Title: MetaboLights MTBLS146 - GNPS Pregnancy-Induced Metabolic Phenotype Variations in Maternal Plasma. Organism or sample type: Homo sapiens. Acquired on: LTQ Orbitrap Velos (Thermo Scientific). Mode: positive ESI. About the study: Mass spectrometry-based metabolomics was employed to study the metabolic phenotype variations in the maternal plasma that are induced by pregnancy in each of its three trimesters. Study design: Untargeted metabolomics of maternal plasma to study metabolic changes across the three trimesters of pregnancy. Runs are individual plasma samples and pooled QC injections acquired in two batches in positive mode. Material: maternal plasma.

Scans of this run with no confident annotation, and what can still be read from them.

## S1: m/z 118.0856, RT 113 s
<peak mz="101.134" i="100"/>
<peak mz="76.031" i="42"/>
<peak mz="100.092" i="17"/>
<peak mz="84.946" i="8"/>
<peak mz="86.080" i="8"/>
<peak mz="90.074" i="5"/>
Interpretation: Best ion formula, uncertain: C5H12NO2+. Some main peaks are unassigned, so the spectrum may be mixed.

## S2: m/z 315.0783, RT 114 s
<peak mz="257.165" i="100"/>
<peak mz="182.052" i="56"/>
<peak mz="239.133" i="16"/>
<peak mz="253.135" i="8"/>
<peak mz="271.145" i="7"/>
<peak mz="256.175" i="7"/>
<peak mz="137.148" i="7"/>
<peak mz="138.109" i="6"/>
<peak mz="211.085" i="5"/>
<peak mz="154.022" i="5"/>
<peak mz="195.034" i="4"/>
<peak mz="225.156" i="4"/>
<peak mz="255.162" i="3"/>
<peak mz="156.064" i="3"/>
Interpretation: Ion formula C10H16N2NaO8+; adduct and structure open. A better scan would help confirm this. Some main peaks are unassigned, so the spectrum may be mixed.

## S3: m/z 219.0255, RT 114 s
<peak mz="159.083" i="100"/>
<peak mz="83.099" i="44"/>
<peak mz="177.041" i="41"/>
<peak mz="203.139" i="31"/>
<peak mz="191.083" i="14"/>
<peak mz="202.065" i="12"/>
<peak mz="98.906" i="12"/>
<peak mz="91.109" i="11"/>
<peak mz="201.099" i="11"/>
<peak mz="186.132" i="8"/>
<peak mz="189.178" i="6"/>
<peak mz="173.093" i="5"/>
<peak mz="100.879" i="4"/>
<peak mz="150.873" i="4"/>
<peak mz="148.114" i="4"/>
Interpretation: Likely inorganic or metal-containing ion. A better scan would help confirm this.

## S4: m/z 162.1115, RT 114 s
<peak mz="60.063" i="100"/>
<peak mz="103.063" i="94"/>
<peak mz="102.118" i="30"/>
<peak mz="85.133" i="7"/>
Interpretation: Best ion formula, uncertain: C7H16NO3+. A better scan would help confirm this. Some main peaks are unassigned, so the spectrum may be mixed.

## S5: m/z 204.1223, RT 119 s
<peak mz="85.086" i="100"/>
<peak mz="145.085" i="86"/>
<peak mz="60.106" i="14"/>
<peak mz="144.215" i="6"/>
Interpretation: Ion formula C9H18NO4+; adduct and structure open. A better scan would help confirm this.

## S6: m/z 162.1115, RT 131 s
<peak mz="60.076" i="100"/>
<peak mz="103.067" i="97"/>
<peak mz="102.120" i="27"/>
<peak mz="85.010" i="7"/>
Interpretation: Best ion formula, uncertain: C7H16NO3+. Some main peaks are unassigned, so the spectrum may be mixed.

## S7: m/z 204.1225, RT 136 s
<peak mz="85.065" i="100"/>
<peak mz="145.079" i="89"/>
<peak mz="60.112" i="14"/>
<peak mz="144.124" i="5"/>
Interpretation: Ion formula C9H18NO4+; adduct and structure open. A better scan would help confirm this. Some main peaks are unassigned, so the spectrum may be mixed.

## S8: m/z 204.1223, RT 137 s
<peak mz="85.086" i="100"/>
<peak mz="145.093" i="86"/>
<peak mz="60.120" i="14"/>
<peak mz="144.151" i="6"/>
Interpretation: Ion formula C9H18NO4+; adduct and structure open. A better scan would help confirm this. Some main peaks are unassigned, so the spectrum may be mixed.
